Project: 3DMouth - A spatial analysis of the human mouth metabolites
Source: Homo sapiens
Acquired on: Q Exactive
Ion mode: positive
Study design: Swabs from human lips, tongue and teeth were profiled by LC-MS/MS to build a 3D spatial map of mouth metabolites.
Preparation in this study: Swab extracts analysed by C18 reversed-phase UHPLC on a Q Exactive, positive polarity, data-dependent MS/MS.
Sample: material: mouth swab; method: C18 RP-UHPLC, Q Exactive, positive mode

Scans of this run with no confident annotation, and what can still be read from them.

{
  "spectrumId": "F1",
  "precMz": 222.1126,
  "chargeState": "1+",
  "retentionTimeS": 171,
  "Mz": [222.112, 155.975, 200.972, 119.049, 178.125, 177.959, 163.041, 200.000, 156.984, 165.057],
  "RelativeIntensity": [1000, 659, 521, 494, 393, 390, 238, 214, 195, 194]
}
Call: Fragments: 163.041 C9H7O3+, 119.049 C8H7O+. Composition C12H16NO3+; not identified further.

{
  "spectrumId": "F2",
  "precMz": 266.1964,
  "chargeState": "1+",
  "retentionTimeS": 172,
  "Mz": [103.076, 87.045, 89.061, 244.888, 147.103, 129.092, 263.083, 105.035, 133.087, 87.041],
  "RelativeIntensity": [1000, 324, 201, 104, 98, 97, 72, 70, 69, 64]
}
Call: Fragments: 147.103 C7H15O3+, 103.076 C5H11O2+, 89.061 C4H9O2+, 87.045 C4H7O2+. Ion C12H28NO5+, likely [M+NH4]+ of C12H24O5; structure open. Class: Organooxygen compounds.
Chance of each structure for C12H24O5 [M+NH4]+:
  12% 3-[2-[2-[2-(2-methoxyethoxy)ethoxy]ethoxy]ethoxy]prop-1-ene, C=CCOCCOCCOCCOCCOC
  88% other

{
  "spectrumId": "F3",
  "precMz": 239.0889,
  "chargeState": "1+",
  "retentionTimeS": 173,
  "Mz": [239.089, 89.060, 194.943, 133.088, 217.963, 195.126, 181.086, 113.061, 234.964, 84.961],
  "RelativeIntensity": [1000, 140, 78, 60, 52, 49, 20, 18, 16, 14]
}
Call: Tentatively Lactone G (AA-DEG), O=C1CCCCC(=O)OCCOCCO1 (C10H16O5, [M+Na]+). Another ion of the same compound would help confirm this.

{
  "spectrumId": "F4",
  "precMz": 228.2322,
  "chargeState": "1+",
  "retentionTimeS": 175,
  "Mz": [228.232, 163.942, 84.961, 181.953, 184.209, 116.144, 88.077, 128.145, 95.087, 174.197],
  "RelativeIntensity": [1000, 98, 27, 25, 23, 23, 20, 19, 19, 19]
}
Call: Composition C14H30NO+; not identified further. This scan alone may not settle the call.

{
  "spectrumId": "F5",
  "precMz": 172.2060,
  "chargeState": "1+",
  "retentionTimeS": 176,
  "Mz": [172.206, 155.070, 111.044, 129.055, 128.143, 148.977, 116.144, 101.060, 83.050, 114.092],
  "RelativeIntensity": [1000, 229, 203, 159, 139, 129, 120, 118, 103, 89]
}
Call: Neutral losses: C4H8 to 116.144. Ion formula probably C11H26N+. The call may need more than this one scan.

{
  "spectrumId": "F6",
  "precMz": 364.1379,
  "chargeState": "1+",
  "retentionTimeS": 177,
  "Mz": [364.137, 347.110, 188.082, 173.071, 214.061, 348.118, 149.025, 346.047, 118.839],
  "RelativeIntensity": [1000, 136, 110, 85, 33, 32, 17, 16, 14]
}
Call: Ranked ion formulas (unconfirmed): C13H22N3O9+ (score 0.18, explains 86%). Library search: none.

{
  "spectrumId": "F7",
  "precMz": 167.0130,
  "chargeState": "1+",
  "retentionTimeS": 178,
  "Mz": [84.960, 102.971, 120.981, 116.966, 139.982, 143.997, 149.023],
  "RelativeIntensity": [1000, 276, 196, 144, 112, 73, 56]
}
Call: Likely inorganic or metal-containing ion.

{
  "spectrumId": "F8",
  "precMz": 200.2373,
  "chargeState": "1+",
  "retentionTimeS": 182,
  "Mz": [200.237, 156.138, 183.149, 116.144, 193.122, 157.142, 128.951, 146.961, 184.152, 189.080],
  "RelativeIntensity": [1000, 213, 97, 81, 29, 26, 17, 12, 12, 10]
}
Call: Ion formula probably C13H30N+.

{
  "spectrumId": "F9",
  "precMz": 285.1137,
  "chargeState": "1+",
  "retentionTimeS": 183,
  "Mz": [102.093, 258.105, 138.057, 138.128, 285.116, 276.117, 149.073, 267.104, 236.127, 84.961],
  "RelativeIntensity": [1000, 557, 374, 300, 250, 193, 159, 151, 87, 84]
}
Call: Neutral losses: H2O to 267.104. By mass alone: 102.093 C5H12NO+. No confident formula. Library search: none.

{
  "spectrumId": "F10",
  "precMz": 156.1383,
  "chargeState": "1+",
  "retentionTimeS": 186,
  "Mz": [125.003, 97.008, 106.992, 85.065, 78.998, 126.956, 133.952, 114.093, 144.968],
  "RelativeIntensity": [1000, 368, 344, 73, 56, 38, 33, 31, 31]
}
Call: Ion formula probably C9H18NO+. Possibly formed in the source. Much of the strong signal is not assigned to this ion.

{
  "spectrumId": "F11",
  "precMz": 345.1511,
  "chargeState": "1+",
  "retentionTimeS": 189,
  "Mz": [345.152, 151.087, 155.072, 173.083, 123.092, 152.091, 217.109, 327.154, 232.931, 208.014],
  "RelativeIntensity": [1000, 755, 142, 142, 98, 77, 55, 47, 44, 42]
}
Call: Composition C14H26NaO8+; not identified further. Another ion of the same compound would help confirm this.

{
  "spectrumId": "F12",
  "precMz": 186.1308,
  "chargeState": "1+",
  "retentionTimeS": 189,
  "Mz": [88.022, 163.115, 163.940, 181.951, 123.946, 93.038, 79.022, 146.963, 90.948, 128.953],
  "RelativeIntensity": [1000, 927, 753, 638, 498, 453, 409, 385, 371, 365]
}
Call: Ion formula probably C10H20NS+. Much of the strong signal is not assigned to this ion.

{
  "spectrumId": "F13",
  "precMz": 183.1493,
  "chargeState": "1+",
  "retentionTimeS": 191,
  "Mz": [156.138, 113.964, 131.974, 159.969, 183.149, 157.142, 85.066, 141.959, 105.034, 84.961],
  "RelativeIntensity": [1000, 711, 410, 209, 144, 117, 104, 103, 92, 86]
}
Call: Neutral losses: HCN to 156.138. Ion formula probably C10H19N2O+. This scan alone may not settle the call.

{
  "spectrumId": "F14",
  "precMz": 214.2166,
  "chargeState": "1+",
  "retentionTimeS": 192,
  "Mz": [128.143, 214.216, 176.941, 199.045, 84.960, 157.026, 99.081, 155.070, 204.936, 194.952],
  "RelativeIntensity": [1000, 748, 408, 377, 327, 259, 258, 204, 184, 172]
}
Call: Assigned ions: 128.143 C8H18N+, 99.081 C6H11O+. Ion C13H28NO+, likely [M+H]+ of C13H27NO; structure open. Much of the strong signal is not assigned to this ion.

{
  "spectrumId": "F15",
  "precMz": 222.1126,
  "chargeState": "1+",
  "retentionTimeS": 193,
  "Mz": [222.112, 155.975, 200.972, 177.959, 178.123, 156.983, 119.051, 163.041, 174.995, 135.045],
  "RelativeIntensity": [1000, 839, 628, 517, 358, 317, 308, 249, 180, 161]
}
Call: Neutral losses: CO2 to 178.123. Fragment formulas: 178.123 C11H16NO+, 119.051 C8H7O+. Composition C12H16NO3+; not identified further. Much of the strong signal is not assigned to this ion.
